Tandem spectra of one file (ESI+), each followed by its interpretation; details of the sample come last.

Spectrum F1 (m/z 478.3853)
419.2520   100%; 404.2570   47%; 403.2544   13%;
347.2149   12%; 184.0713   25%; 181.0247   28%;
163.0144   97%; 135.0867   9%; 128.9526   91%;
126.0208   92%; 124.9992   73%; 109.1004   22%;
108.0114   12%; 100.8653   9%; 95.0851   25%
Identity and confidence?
Small ions: 109.1004 C8H13+, 95.0851 C7H11+. Retention 26.5 min.

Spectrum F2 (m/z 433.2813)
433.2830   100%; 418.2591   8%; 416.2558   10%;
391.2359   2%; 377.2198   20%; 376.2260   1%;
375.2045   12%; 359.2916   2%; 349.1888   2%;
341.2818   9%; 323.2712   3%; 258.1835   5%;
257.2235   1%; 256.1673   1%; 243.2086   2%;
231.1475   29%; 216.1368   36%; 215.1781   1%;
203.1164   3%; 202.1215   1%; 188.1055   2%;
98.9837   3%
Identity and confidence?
Likely CCOc1ccc2c(c1)C(C)=CC(C)(C)N2c1cc(OCC)cc2c1NC(C)(C)C=C2C (C28H36N2O2, [M+H]+). Estimated probability 0.75. Retention 26.6 min.
Assigned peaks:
  433.2830: C28H37N2O2+ (precursor)
  418.2591: C27H34N2O2+•
  416.2558: C28H34NO2+
  391.2359: C25H31N2O2+
  377.2198: C24H29N2O2+
  375.2045: C24H27N2O2+
  349.1888: C22H25N2O2+
  323.2712: C24H35+
  258.1835: C17H24NO+
  243.2086: C18H27+
  231.1475: C14H19N2O+
  216.1368: C14H18NO+
  203.1164: C12H15N2O+
  202.1215: C13H16NO+
  188.1055: C12H14NO+
Structure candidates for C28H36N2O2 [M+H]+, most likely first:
  0.75 CCOc1ccc2c(c1)C(C)=CC(C)(C)N2c1cc(OCC)cc2c1NC(C)(C)C=C2C
  0.04 CCOc1ccc2c(c1)C(C)=CC(C)(C)N2c1c(OCC)ccc2c1C(C)=CC(C)(C)N2
  0.21 none of these

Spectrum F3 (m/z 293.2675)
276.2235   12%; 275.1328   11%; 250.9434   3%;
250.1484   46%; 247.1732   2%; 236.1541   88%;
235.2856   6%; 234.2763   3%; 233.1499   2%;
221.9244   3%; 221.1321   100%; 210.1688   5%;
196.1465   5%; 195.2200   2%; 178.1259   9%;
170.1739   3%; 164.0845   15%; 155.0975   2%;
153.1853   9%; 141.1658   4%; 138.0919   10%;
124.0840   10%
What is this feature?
The ion is C17H33N4+. A better scan would help confirm this. Much of the strong signal is not assigned to this ion. Retention 27.1 min.

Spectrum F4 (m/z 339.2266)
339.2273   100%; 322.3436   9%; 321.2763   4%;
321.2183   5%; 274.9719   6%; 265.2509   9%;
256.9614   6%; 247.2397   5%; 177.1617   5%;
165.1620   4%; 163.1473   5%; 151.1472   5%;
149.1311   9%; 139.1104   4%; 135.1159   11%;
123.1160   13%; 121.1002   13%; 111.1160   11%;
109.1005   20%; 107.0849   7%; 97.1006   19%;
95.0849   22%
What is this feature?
Tentative composition C21H32NaO2+. Estimated probability 0.56. Retention 27.2 min.
Assigned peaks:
  339.2273: C21H32NaO2+ (precursor)
  247.2397: C18H31+
  177.1617: C13H21+
  165.1620: C12H21+
  163.1473: C12H19+
  151.1472: C11H19+
  149.1311: C11H17+
  139.1104: C9H15O+
  135.1159: C10H15+
  123.1160: C9H15+
  121.1002: C9H13+
  111.1160: C8H15+
  109.1005: C8H13+
  107.0849: C8H11+
  97.1006: C7H13+
  95.0849: C7H11+

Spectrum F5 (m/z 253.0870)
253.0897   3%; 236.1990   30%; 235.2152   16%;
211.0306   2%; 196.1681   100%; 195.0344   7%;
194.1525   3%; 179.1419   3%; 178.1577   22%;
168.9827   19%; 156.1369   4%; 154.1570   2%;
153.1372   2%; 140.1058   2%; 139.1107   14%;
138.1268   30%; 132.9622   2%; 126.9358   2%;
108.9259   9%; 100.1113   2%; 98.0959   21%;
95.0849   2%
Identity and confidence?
Small ions: 139.1107 C9H15O+. Retention 27.4 min.

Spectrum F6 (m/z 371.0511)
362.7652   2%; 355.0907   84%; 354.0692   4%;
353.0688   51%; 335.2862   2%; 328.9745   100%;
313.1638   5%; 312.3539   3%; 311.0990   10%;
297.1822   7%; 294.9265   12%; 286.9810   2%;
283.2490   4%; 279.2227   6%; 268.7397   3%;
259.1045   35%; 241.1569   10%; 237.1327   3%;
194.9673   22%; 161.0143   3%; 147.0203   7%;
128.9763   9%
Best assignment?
Reads as metal adduct ion. A better scan would help confirm this. Estimated probability 0.76. Retention 27.6 min.

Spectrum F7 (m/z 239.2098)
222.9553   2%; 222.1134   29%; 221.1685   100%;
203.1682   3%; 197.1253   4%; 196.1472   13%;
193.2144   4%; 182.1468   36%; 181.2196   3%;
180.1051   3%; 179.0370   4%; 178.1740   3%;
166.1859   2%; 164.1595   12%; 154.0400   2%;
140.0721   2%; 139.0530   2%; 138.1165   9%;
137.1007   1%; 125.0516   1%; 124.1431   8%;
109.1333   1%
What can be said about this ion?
The ion is C14H27N2O+. A better scan would help confirm this. Much of the strong signal is not assigned to this ion. Retention 27.9 min.

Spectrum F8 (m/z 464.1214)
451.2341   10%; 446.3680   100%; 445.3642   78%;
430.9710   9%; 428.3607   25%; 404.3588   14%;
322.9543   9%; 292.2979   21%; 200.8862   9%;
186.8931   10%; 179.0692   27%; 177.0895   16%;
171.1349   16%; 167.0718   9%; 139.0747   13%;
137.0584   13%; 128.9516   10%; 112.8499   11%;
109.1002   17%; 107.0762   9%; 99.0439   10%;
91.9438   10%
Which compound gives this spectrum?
Small ions: 139.0747 C8H11O2+, 109.1002 C8H13+, 99.0439 C5H7O2+. Retention 27.9 min.

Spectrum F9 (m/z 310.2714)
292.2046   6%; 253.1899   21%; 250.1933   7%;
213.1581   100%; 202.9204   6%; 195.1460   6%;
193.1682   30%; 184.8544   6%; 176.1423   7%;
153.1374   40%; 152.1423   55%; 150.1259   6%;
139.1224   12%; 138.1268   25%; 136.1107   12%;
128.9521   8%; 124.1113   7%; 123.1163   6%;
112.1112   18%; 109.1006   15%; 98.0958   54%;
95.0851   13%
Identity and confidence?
Tentative composition C19H36NO2+. A better scan would help confirm this. Retention 28.1 min.

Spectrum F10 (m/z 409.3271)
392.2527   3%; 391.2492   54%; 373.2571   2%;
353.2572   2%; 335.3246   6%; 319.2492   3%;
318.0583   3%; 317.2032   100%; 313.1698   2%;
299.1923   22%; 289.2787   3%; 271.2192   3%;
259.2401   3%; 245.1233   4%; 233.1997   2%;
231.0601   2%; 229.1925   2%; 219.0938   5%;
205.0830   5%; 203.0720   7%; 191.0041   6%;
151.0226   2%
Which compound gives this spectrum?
The ion is C25H45O4+. A better scan would help confirm this. Much of the strong signal is not assigned to this ion. Retention 28.1 min.

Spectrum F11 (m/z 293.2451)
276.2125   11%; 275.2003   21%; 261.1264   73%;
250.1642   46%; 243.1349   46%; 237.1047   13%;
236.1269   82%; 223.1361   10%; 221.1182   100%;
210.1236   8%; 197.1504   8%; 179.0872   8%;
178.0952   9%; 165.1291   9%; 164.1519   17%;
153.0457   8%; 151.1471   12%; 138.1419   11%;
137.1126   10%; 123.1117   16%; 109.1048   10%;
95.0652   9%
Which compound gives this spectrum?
The ion is C19H33O2+. A better scan would help confirm this. Much of the strong signal is not assigned to this ion. Retention 28.1 min.

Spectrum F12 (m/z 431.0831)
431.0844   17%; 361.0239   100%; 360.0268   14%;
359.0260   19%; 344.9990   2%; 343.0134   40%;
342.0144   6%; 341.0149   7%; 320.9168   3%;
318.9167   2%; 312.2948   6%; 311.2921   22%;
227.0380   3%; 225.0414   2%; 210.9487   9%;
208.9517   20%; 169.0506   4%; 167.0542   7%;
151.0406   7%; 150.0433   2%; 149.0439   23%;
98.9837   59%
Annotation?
Reads as metal adduct ion. Estimated probability 0.52. Retention 28.1 min.

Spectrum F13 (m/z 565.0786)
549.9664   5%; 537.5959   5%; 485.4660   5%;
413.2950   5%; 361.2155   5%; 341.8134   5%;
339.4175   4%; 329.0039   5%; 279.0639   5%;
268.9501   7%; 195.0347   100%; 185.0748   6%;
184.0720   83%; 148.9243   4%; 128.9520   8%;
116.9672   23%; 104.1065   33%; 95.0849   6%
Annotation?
Tentative composition C16H27N2O16P2+. A better scan would help confirm this. Estimated probability 0.70. Retention 28.1 min.
Assigned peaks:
  279.0639: C9H17N2O4P2+
  184.0720: C5H15NO4P+
  104.1065: C5H14NO+
  95.0849: C7H11+
Structure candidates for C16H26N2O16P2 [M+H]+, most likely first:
  0.23 dTDP-D-glucose, Cc1cn(C2CC(O)C(COP(=O)(O)OP(=O)(O)OC3OC(CO)C(O)C(O)C3O)O2)c(=O)[nH]c1=O
  0.77 none of these

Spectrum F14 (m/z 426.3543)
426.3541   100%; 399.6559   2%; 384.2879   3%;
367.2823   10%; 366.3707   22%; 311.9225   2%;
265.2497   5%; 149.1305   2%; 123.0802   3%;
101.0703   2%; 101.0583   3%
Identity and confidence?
Tentative composition C25H48NO4+. Estimated probability 0.76. Retention 28.2 min.
Assigned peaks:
  426.3541: C25H48NO4+ (precursor)
  367.2823: C22H39O4+
  149.1305: C11H17+
  123.0802: C8H11O+
  101.0583: C5H9O2+

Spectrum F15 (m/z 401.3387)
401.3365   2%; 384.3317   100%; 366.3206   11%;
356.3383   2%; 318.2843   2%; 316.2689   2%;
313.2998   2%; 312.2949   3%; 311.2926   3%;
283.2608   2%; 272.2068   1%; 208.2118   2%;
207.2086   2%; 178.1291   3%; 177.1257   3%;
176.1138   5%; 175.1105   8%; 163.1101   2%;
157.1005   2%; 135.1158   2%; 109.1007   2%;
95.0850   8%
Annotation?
The ion is C27H45O2+. Much of the strong signal is not assigned to this ion. Retention 28.2 min.

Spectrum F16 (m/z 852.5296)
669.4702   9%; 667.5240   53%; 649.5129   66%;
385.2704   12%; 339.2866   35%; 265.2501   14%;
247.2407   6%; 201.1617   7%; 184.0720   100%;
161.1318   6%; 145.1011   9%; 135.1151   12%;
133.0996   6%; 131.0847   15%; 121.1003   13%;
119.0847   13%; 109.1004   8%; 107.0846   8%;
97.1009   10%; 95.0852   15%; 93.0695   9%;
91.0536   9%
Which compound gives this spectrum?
C46H79NO11P+; most likely C46H78NO11P as [M+H]+. No structure assigned. Estimated probability 0.84. Retention 28.4 min.
Assigned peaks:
  669.4702: C41H65O7+
  339.2866: C21H39O3+
  265.2501: C18H33O+
  247.2407: C18H31+
  201.1617: C15H21+
  184.0720: C5H15NO4P+
  161.1318: C12H17+
  145.1011: C11H13+
  135.1151: C10H15+
  133.0996: C10H13+
  131.0847: C10H11+
  121.1003: C9H13+
  119.0847: C9H11+
  109.1004: C8H13+
  107.0846: C8H11+
  97.1009: C7H13+
  95.0852: C7H11+
  93.0695: C7H9+
  91.0536: C7H7+

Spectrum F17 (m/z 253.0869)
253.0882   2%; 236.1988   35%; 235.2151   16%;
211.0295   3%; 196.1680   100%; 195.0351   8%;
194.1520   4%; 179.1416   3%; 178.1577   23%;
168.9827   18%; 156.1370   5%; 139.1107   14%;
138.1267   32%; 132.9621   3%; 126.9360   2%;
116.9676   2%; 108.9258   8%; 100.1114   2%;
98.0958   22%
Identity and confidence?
Small ions: 139.1107 C9H15O+. Retention 28.5 min.

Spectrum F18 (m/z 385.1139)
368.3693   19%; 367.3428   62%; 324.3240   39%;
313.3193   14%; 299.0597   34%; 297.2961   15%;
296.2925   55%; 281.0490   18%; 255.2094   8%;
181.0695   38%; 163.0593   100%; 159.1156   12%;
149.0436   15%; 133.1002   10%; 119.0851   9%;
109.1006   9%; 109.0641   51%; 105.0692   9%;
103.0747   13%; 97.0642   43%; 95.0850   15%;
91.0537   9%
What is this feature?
Small ions: 159.1156 C12H15+, 149.0436 C5H9O5+, 133.1002 C10H13+, 119.0851 C9H11+, 109.1006 C8H13+, 109.0641 C7H9O+, 105.0692 C8H9+, 103.0747 C5H11O2+, 97.0642 C6H9O+, 95.0850 C7H11+, 91.0537 C7H7+. Retention 28.5 min.

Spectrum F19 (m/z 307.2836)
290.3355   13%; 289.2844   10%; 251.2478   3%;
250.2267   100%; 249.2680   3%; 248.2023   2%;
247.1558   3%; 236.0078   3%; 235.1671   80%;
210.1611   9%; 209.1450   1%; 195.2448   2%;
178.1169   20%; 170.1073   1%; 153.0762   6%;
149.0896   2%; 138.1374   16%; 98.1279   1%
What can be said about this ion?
The ion is C18H35N4+. A better scan would help confirm this. Much of the strong signal is not assigned to this ion. Retention 28.7 min.

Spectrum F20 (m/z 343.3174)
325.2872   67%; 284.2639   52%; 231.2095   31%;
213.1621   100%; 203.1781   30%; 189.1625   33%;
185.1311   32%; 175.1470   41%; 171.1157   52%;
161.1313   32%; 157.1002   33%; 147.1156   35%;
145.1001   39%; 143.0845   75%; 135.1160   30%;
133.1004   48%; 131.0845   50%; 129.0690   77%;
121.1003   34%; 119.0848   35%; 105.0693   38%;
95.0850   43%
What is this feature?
Small ions: 143.0845 C11H11+, 135.1160 C10H15+, 133.1004 C10H13+, 131.0845 C10H11+, 129.0690 C10H9+, 121.1003 C9H13+, 119.0848 C9H11+, 105.0693 C8H9+, 95.0850 C7H11+. Retention 28.9 min.

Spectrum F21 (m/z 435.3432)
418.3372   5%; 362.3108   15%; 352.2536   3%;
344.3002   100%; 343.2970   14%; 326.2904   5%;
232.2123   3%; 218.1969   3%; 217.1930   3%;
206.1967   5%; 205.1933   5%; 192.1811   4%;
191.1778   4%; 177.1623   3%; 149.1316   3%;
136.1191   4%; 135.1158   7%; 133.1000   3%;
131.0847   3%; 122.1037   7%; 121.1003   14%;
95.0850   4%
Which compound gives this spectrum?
The ion is C27H47O4+. Much of the strong signal is not assigned to this ion. Retention 29.0 min.

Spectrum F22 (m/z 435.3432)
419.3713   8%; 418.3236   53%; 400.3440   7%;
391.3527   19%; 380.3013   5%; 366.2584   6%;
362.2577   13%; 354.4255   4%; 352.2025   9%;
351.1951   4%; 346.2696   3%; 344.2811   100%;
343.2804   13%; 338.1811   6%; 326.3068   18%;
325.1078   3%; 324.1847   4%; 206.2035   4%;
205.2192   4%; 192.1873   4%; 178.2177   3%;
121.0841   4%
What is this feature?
The ion is C27H47O4+. A better scan would help confirm this. Much of the strong signal is not assigned to this ion. Retention 29.0 min.

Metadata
Sample origin: Mus musculus
Method: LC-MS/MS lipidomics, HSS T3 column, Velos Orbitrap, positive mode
Strain: C57BL/6J
Material: lung
Dataset: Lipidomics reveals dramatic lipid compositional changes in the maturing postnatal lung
